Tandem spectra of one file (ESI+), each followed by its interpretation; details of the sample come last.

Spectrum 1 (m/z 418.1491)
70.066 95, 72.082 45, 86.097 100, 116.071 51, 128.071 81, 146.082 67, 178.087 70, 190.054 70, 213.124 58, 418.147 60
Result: Fragments with one fitting formula: 146.082 C6H12NO3+, 128.071 C6H10NO2+, 116.071 C5H10NO2+, 86.097 C5H12N+, 72.082 C4H10N+, 70.066 C4H8N+. Often a marker: 86.097 (leucine or isoleucine immonium), 70.066 (proline immonium); isomers are possible. RT 7.9 min.

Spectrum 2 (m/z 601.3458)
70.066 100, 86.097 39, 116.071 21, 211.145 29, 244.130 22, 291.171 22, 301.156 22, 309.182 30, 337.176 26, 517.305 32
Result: Fragments with one fitting formula: 116.071 C5H10NO2+, 86.097 C5H12N+, 70.066 C4H8N+. Often a marker: 86.097 (leucine or isoleucine immonium), 70.066 (proline immonium); isomers are possible. RT 8.0 min.

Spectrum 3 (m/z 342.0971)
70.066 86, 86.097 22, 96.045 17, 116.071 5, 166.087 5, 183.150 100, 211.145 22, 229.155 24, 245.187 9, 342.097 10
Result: Fragments with one fitting formula: 116.071 C5H10NO2+, 96.045 C5H6NO+, 86.097 C5H12N+, 70.066 C4H8N+. Often a marker: 86.097 (leucine or isoleucine immonium), 70.066 (proline immonium); isomers are possible. RT 8.0 min.

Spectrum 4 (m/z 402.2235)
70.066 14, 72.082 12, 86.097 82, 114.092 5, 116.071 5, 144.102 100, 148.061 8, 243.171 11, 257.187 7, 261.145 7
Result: Ion C18H32N3O7+, likely [M+H]+ of C18H31N3O7; structure open. RT 8.0 min.
Peaks: 261.145 = C11H21N2O5+; 257.187 = C13H25N2O3+; 243.171 = C12H23N2O3+; 148.061 = C5H10NO4+; 144.102 = C7H14NO2+; 116.071 = C5H10NO2+; 114.092 = C6H12NO+; 86.097 = C5H12N+; 72.082 = C4H10N+; 70.066 = C4H8N+

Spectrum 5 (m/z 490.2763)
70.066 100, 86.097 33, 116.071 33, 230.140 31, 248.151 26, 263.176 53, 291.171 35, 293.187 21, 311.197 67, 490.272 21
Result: Fragments with one fitting formula: 116.071 C5H10NO2+, 86.097 C5H12N+, 70.066 C4H8N+. Often a marker: 86.097 (leucine or isoleucine immonium), 70.066 (proline immonium); isomers are possible. RT 8.1 min.

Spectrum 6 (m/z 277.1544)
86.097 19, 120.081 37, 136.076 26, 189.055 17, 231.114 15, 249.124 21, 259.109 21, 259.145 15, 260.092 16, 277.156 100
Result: Ion formula probably C15H21N2O3+. RT 7.9 min.
Peaks: 277.156 = precursor; 259.145 = C15H19N2O2+; 249.124 = C13H17N2O3+; 231.114 = C13H15N2O2+; 189.055 = C11H9O3+; 136.076 = C8H10NO+; 120.081 = C8H10N+; 86.097 = C5H12N+

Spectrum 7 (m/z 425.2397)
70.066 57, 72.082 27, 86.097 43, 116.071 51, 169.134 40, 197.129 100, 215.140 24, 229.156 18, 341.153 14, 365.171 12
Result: Ion C20H33N4O6+, likely [M+H]+ of C20H32N4O6; structure open. RT 8.0 min.
Peaks: 229.156 = C11H21N2O3+; 215.140 = C10H19N2O3+; 197.129 = C10H17N2O2+; 169.134 = C9H17N2O+; 116.071 = C5H10NO2+; 86.097 = C5H12N+; 72.082 = C4H10N+; 70.066 = C4H8N+

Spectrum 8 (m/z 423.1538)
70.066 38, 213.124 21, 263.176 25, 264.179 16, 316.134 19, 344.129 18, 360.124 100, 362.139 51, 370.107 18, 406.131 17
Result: Ion formula probably C23H23N2O6+. RT 8.0 min.
Peaks: 406.131 = C23H20NO6+; 360.124 = C22H18NO4+; 344.129 = C22H18NO3+; 70.066 = C4H8N+

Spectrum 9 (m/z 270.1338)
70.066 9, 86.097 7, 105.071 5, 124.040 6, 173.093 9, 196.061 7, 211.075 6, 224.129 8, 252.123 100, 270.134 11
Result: Ion formula probably C13H20NO5+. RT 8.0 min.
Peaks: 270.134 = precursor; 252.123 = C13H18NO4+; 224.129 = C12H18NO3+; 196.061 = C9H10NO4+; 124.040 = C6H6NO2+; 105.071 = C8H9+; 86.097 = C5H12N+; 70.066 = C4H8N+

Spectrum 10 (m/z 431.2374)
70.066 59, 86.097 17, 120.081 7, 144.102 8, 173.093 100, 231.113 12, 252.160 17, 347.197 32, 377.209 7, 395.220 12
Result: Fragments with one fitting formula: 173.093 C7H13N2O3+, 144.102 C7H14NO2+, 120.081 C8H10N+, 86.097 C5H12N+, 70.066 C4H8N+. Often a marker: 86.097 (leucine or isoleucine immonium), 70.066 (proline immonium); isomers are possible. RT 8.0 min.

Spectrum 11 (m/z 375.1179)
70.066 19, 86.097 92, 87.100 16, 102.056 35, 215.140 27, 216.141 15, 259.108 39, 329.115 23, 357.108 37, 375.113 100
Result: Neutral losses: CH2O2 to 329.115. Fragments with one fitting formula: 102.056 C4H8NO2+, 86.097 C5H12N+, 70.066 C4H8N+. Often a marker: 86.097 (leucine or isoleucine immonium), 70.066 (proline immonium); isomers are possible. Ranked ion formulas (unconfirmed): C19H20FN2O3S+ (score 0.40, explains 74%). RT 8.0 min.

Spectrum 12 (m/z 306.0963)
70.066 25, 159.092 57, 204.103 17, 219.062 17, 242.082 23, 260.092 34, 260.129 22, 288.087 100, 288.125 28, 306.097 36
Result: Ion formula probably C15H16NO6+. RT 7.9 min.
Peaks: 306.097 = precursor; 288.087 = C15H14NO5+; 242.082 = C14H12NO3+; 204.103 = C12H14NO2+; 70.066 = C4H8N+

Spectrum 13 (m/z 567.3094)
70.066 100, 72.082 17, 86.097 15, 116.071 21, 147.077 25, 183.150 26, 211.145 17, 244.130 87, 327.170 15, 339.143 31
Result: Fragments with one fitting formula: 147.077 C5H11N2O3+, 116.071 C5H10NO2+, 86.097 C5H12N+, 72.082 C4H10N+, 70.066 C4H8N+. Often a marker: 70.066 (proline immonium); isomers are possible. RT 8.0 min.

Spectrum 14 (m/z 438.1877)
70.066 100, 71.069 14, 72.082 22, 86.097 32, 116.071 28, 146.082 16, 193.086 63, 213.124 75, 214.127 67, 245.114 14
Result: Ion formula probably C20H28N3O8+. RT 8.0 min.
Peaks: 245.114 = C10H17N2O5+; 213.124 = C10H17N2O3+; 193.086 = C11H13O3+; 146.082 = C6H12NO3+; 116.071 = C5H10NO2+; 86.097 = C5H12N+; 72.082 = C4H10N+; 70.066 = C4H8N+

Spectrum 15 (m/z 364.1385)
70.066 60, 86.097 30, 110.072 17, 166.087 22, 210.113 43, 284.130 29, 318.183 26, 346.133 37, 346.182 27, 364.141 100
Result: Ion formula probably C18H22NO7+. RT 7.9 min.
Peaks: 364.141 = precursor; 284.130 = C17H18NO3+; 210.113 = C11H16NO3+; 166.087 = C9H12NO2+; 86.097 = C5H12N+; 70.066 = C4H8N+

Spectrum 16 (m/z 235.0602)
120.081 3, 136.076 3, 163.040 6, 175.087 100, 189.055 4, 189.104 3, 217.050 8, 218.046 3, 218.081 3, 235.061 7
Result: Ion formula probably C12H11O5+. Some main peaks are unassigned, so the spectrum may be mixed. RT 8.0 min.

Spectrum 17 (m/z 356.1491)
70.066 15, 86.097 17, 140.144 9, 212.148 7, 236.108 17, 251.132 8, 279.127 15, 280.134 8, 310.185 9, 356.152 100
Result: Ranked ion formulas (unconfirmed): C20H22NO5+ (score 0.92, explains 59%). Top candidate: [M+H]+ of C20H21NO5. Assuming C20H22NO5+: fragment formulas: 280.134 C18H18NO2+, 236.108 C16H14NO+, 86.097 C5H12N+, 70.066 C4H8N+. RT 8.0 min.

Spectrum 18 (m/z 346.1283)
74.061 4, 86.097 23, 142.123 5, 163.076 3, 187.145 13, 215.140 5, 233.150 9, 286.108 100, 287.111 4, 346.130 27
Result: Ion formula probably C18H20NO6+. RT 8.0 min.
Peaks: 346.130 = precursor; 286.108 = C16H16NO4+; 86.097 = C5H12N+

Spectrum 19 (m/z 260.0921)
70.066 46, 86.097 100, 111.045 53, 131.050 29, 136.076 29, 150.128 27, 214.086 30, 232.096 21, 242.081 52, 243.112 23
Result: Ion formula C14H14NO4+; adduct and structure open. RT 8.0 min.

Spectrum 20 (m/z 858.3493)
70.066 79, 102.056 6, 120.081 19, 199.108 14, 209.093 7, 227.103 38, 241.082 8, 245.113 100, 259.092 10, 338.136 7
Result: Fragments with one fitting formula: 120.081 C8H10N+, 102.056 C4H8NO2+, 70.066 C4H8N+. Often a marker: 120.081 (phenylalanine immonium), 70.066 (proline immonium); isomers are possible. RT 8.0 min.

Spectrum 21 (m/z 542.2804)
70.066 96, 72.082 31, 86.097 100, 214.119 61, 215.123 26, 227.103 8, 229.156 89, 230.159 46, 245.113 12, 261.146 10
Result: Fragments with one fitting formula: 86.097 C5H12N+, 72.082 C4H10N+, 70.066 C4H8N+. Often a marker: 86.097 (leucine or isoleucine immonium), 70.066 (proline immonium); isomers are possible. RT 8.0 min.

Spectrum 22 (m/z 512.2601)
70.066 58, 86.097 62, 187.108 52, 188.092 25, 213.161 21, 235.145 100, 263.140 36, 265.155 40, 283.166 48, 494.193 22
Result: Fragments with one fitting formula: 86.097 C5H12N+, 70.066 C4H8N+. Often a marker: 86.097 (leucine or isoleucine immonium), 70.066 (proline immonium); isomers are possible. Ranked ion formulas (unconfirmed): C24H38N3O9+ (score 0.41, explains 86%). RT 8.0 min.

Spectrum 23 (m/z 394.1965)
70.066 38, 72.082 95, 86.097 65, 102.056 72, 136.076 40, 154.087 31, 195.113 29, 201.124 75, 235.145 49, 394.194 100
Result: Ranked ion formulas (unconfirmed): C19H28N3O6+ (score 0.62, explains 89%). Top candidate: [M+H]+ of C19H27N3O6. Assuming C19H28N3O6+: main product ions: 235.145 C13H19N2O2+, 201.124 C9H17N2O3+, 195.113 C10H15N2O2+, 154.087 C8H12NO2+, 136.076 C8H10NO+, 102.056 C4H8NO2+, 86.097 C5H12N+, 72.082 C4H10N+, 70.066 C4H8N+. RT 8.0 min.

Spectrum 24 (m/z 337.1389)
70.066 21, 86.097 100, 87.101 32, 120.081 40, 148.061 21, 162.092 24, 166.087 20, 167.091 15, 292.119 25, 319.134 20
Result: Ion formula probably C16H21N2O6+. RT 8.0 min.
Peaks: 292.119 = C15H18NO5+; 166.087 = C9H12NO2+; 162.092 = C10H12NO+; 148.061 = C5H10NO4+; 120.081 = C8H10N+; 86.097 = C5H12N+; 70.066 = C4H8N+

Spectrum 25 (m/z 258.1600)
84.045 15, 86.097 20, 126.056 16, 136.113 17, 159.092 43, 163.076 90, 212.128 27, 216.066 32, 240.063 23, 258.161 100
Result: Fragments with one fitting formula: 159.092 C10H11N2+, 136.113 C9H14N+, 86.097 C5H12N+, 84.045 C4H6NO+. Often a marker: 159.092 (tryptophan immonium), 86.097 (leucine or isoleucine immonium), 84.045 (glutamate or glutamine fragment); isomers are possible. RT 8.0 min.

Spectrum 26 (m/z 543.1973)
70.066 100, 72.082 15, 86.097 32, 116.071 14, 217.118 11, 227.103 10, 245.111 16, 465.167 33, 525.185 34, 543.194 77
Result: Fragments with one fitting formula: 116.071 C5H10NO2+, 86.097 C5H12N+, 72.082 C4H10N+, 70.066 C4H8N+. Often a marker: 86.097 (leucine or isoleucine immonium), 70.066 (proline immonium); isomers are possible. RT 7.9 min.

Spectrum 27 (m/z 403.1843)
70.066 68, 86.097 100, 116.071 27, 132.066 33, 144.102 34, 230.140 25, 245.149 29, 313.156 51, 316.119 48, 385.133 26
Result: Fragments with one fitting formula: 144.102 C7H14NO2+, 132.066 C5H10NO3+, 116.071 C5H10NO2+, 86.097 C5H12N+, 70.066 C4H8N+. Often a marker: 86.097 (leucine or isoleucine immonium), 70.066 (proline immonium); isomers are possible. RT 8.0 min.

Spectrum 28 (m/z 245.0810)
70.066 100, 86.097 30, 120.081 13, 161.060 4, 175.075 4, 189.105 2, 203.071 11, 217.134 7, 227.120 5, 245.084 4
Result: Neutral losses: C2H2O to 203.071. Fragments with one fitting formula: 86.097 C5H12N+, 70.066 C4H8N+. Often a marker: 86.097 (leucine or isoleucine immonium), 70.066 (proline immonium); isomers are possible. RT 8.0 min.

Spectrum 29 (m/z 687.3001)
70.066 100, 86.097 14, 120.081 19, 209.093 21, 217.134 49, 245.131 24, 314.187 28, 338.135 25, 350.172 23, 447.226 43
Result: Fragments with one fitting formula: 120.081 C8H10N+, 86.097 C5H12N+, 70.066 C4H8N+. Often a marker: 120.081 (phenylalanine immonium), 70.066 (proline immonium); isomers are possible. RT 8.0 min.

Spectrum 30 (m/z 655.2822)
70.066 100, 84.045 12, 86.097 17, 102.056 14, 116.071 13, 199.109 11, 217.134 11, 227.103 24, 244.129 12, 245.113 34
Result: Fragments with one fitting formula: 116.071 C5H10NO2+, 102.056 C4H8NO2+, 86.097 C5H12N+, 84.045 C4H6NO+, 70.066 C4H8N+. Often a marker: 86.097 (leucine or isoleucine immonium), 70.066 (proline immonium); isomers are possible. RT 8.0 min.

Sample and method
Source given for the study: cereal vinegar sediment (food)
Instrument: Q Exactive HF-X
Extract: 80% methanol
Material: cereal vinegar sediment
Method: positive mode, HSS T3, Q Exactive HF-X
Dataset: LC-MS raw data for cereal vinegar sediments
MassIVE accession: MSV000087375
